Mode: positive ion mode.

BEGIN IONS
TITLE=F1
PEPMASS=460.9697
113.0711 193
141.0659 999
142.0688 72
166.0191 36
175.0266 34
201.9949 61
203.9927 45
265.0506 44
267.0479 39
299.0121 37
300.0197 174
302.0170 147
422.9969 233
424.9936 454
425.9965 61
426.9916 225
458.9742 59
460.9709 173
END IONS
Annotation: Precursor loses HCl to 424.9936. By mass alone: 113.0711 C5H9N2O+. It comes off at 587 s.

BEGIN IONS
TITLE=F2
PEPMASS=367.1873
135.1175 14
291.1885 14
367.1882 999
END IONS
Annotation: Composition C21H28NaO4+; not identified further. Another ion of the same compound would help confirm this. It comes off at 578 s.

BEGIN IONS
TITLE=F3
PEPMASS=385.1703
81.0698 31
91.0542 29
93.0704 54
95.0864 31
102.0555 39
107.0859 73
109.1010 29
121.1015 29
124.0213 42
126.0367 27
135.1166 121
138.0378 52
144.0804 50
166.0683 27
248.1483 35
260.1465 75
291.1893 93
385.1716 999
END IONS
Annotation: By mass alone: 144.0804 C10H10N+, 135.1166 C10H15+, 121.1015 C9H13+, 109.1010 C8H13+, 107.0859 C8H11+, 102.0555 C4H8NO2+, 93.0704 C7H9+, 91.0542 C7H7+, 81.0698 C6H9+. It comes off at 555 s.

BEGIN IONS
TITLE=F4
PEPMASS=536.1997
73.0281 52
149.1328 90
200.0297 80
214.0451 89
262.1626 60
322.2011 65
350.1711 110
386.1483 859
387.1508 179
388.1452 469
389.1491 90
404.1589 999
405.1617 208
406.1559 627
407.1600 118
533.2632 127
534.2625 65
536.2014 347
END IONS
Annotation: Precursor loses C5H8O4 to 404.1589. By mass alone: 149.1328 C11H17+, 73.0281 C3H5O2+. Ranked ion formulas (unconfirmed): C26H31N3NaO8+ 0.09. It comes off at 608 s.

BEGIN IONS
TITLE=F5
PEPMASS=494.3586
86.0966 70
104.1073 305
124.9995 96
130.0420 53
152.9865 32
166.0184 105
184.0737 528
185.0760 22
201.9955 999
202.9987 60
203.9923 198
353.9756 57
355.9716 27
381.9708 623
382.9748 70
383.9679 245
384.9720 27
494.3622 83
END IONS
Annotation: Best ion formula, uncertain: C25H53NO6P+. It comes off at 586 s.

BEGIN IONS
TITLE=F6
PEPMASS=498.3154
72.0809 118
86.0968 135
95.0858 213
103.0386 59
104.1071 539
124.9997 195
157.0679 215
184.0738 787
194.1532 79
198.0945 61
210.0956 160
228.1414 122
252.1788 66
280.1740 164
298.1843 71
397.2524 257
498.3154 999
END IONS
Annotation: By mass alone: 104.1071 C5H14NO+, 103.0386 C4H7O3+, 95.0858 C7H11+, 86.0968 C5H12N+, 72.0809 C4H10N+. It comes off at 502 s.

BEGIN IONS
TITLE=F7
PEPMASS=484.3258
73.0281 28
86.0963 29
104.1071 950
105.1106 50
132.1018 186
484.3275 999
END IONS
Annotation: [M+H]+ of C26H45NO7; a weak lead is CCC=CCC=CCC=CCCCCCC(=O)OCC(O)COC(OCC[N+](C)(C)C)C(=O)[O-] or something close to it. It comes off at 500 s.
Peak formulas, by exact mass: 104.1071 C5H14NO+ | 132.1018 C6H14NO2+ | 484.3275 precursor
Chance of each structure for C26H45NO7 [M+H]+: CCC=CCC=CCC=CCCCCCC(=O)OCC(O)COC(OCC[N+](C)(C)C)C(=O)[O-]: 54% | not listed: 46%

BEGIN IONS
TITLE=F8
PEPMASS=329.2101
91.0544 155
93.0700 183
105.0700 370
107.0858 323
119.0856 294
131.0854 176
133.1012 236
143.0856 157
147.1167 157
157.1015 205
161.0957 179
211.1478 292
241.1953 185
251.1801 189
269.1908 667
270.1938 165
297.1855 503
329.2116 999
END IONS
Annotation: Composition C21H29O3+; not identified further. It comes off at 507 s.
Peak formulas, by exact mass: 91.0544 C7H7+ | 93.0700 C7H9+ | 105.0700 C8H9+ | 107.0858 C8H11+ | 119.0856 C9H11+ | 131.0854 C10H11+ | 133.1012 C10H13+ | 143.0856 C11H11+ | 147.1167 C11H15+ | 157.1015 C12H13+ | 161.0957 C11H13O+ | 211.1478 C16H19+ | 241.1953 C18H25+ loss of C3H4O3 | 297.1855 C20H25O2+ loss of CH4O | 329.2116 precursor

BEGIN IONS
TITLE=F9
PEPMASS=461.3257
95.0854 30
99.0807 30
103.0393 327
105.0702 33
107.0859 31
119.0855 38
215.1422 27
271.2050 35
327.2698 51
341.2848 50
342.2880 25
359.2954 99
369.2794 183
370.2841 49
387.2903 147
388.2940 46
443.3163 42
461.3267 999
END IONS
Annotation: Precursor loses H2O to 443.3163. By mass alone: 119.0855 C9H11+, 107.0859 C8H11+, 105.0702 C8H9+, 103.0393 C4H7O3+, 99.0807 C6H11O+, 95.0854 C7H11+. It comes off at 626 s.

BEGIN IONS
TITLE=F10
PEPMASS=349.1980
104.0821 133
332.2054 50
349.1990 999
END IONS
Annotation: Best ion formula, uncertain: C18H30NaO5+. Another ion of the same compound would help confirm this. It comes off at 541 s.

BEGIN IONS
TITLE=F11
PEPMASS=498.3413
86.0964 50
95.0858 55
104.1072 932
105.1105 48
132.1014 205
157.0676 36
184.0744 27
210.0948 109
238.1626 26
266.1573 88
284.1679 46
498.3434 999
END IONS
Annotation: By mass alone: 104.1072 C5H14NO+, 95.0858 C7H11+, 86.0964 C5H12N+. It comes off at 523 s.

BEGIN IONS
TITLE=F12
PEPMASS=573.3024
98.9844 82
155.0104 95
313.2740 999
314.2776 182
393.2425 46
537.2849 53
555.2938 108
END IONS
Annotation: Likely the lipid LPI 16:0 (C25H49O12P, [M+H]+). It comes off at 559 s.
Peak formulas, by exact mass: 98.9844 H4O4P+ | 155.0104 C3H8O5P+ | 313.2740 C19H37O3+ | 555.2938 C25H48O11P+ loss of H2O

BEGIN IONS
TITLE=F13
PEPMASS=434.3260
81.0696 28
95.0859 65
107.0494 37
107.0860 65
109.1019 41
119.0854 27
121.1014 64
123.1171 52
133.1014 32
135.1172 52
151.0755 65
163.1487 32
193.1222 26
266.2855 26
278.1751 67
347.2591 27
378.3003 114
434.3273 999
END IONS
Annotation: Best ion formula, uncertain: C26H44NO4+. It comes off at 629 s.
Peak formulas, by exact mass: 81.0696 C6H9+ | 95.0859 C7H11+ | 107.0494 C7H7O+ | 107.0860 C8H11+ | 119.0854 C9H11+ | 121.1014 C9H13+ | 123.1171 C9H15+ | 133.1014 C10H13+ | 135.1172 C10H15+ | 151.0755 C9H11O2+ | 193.1222 C12H17O2+ | 278.1751 C16H24NO3+ | 347.2591 C25H33N+• | 378.3003 C23H40NO3+ loss of C3H4O | 434.3273 precursor

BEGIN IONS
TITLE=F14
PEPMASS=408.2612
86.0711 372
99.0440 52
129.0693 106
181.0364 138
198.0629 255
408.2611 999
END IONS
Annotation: By mass alone: 129.0693 C10H9+, 99.0440 C5H7O2+. It comes off at 497 s.

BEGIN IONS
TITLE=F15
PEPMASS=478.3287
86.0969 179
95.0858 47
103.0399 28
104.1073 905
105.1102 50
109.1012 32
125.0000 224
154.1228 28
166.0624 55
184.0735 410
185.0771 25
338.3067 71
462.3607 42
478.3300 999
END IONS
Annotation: Likely the lipid LPC O-16:2 (C24H48NO6P, [M+H]+). It comes off at 541 s.
Peak formulas, by exact mass: 86.0969 C5H12N+ | 95.0858 C7H11+ | 104.1073 C5H14NO+ | 125.0000 C2H6O4P+ | 166.0624 C5H13NO3P+ | 184.0735 C5H15NO4P+ | 478.3300 precursor

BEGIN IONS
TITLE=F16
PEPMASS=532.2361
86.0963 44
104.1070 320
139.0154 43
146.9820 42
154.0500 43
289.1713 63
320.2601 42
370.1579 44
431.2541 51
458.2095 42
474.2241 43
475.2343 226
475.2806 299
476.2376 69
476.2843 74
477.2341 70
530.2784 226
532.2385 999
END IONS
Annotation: By mass alone: 154.0500 C7H8NO3+, 104.1070 C5H14NO+, 86.0963 C5H12N+. It comes off at 573 s.

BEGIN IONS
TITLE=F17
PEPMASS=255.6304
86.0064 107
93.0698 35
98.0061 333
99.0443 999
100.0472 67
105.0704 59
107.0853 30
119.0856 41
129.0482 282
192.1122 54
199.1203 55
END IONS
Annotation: No annotation. It comes off at 566 s.

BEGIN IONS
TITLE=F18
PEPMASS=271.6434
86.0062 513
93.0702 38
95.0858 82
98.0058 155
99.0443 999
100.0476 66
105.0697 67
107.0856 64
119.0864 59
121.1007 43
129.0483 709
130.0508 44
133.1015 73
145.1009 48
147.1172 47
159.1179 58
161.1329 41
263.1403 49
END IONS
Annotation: Unassigned. It comes off at 536 s.

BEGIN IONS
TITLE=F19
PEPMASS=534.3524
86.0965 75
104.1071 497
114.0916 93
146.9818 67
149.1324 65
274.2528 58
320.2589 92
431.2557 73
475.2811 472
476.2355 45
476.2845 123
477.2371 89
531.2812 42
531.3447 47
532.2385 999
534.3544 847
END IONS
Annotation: Ion C25H54NNaO7P+, likely [M+Na]+ of C25H54NO7P; structure open. It comes off at 572 s.

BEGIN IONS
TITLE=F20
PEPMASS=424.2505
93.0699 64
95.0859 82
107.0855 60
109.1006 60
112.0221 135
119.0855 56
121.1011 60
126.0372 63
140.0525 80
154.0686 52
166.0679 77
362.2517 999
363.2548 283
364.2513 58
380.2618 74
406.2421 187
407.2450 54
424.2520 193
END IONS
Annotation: Ranked ion formulas (unconfirmed): C23H38NO4S+ 0.76. If C23H38NO4S+: main product ions: 380.2618 C22H38NO2S+, 362.2517 C22H36NOS+, 166.0679 C9H12NS+, 154.0686 C8H12NS+, 140.0525 C7H10NS+, 126.0372 C6H8NS+, 121.1011 C9H13+, 119.0855 C9H11+, 112.0221 C5H6NS+, 109.1006 C8H13+, 107.0855 C8H11+, 95.0859 C7H11+, 93.0699 C7H9+. It comes off at 597 s.

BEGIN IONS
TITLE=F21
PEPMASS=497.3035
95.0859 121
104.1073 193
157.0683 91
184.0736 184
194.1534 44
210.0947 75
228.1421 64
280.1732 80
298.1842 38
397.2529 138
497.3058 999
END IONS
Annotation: By mass alone: 104.1073 C5H14NO+, 95.0859 C7H11+. It comes off at 504 s.

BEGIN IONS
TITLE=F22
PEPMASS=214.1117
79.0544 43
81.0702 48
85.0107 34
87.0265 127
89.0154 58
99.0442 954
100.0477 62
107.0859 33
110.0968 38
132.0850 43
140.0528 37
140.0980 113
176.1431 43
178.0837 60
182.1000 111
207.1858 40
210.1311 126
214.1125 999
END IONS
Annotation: By mass alone: 81.0702 C6H9+. It comes off at 508 s.

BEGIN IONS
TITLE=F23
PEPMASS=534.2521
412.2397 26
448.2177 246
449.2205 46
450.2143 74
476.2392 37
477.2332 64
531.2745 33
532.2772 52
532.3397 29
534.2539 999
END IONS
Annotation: Best ion formula, uncertain: C24H40NO12+. Another ion of the same compound would help confirm this. It comes off at 517 s.
Peak formulas, by exact mass: 448.2177 C20H34NO10+ loss of C4H6O2 | 477.2332 C22H37O11+ loss of C2H3NO | 534.2539 precursor

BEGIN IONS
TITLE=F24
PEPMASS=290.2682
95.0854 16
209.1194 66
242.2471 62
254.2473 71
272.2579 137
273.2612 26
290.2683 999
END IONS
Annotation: Ion C16H36NO3+, likely [M+H]+ of C16H35NO3; structure open. It comes off at 483 s.
Peak formulas, by exact mass: 95.0854 C7H11+ | 242.2471 C15H32NO+ loss of CH4O2 | 254.2473 C16H32NO+ loss of 2 H2O | 272.2579 C16H34NO2+ loss of H2O | 290.2683 precursor

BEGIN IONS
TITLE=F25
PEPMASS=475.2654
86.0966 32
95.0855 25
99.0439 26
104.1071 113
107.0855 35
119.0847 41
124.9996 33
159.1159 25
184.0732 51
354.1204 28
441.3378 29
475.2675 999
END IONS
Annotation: By mass alone: 159.1159 C12H15+, 119.0847 C9H11+, 107.0855 C8H11+, 104.1071 C5H14NO+, 99.0439 C5H7O2+, 95.0855 C7H11+, 86.0966 C5H12N+. It comes off at 513 s.

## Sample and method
Source: Callyspongia (sponge)
Preparation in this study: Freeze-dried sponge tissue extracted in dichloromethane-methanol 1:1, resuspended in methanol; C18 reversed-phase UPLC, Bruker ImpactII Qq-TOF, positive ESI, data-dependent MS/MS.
Extract: dichloromethane-methanol (1:1)
Method: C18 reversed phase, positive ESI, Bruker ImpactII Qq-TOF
Material: frozen sponge tissue
Setting: Solomon Islands
Study: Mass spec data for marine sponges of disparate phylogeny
Tags: Marine sponge, Natural products
Repository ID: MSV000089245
